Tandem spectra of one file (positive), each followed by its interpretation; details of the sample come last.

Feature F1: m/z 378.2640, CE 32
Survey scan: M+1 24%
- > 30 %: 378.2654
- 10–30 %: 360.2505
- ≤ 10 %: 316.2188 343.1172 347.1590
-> Tentative composition C22H36NO4+. Eluted at 9.0 min.

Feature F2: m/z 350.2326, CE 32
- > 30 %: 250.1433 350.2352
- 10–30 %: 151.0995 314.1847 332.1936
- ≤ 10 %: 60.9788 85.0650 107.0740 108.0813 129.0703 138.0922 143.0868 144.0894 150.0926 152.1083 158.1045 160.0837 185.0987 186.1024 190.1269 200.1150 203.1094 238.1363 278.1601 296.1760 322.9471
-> Fragments with one fitting formula: 129.0703 C10H9+, 108.0813 C7H10N+, 85.0650 C5H9O+. No formula scored well. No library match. The spectrum may be mixed. Eluted at 9.0 min.

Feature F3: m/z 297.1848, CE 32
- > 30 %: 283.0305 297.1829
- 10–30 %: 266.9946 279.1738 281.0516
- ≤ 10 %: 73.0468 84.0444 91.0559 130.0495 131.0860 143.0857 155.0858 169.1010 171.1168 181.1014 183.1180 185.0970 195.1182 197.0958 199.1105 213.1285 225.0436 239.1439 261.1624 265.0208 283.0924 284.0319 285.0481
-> Neutral losses: H2O to 279.1738. Fragments with one fitting formula: 171.1168 C13H15+, 169.1010 C13H13+, 155.0858 C12H11+, 143.0857 C11H11+, 131.0860 C10H11+, 84.0444 C4H6NO+. No formula scored well. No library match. The spectrum may be mixed. Eluted at 9.0 min.

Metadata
Acquired on: Thermo Q Exactive HF-X Orbitrap
Sample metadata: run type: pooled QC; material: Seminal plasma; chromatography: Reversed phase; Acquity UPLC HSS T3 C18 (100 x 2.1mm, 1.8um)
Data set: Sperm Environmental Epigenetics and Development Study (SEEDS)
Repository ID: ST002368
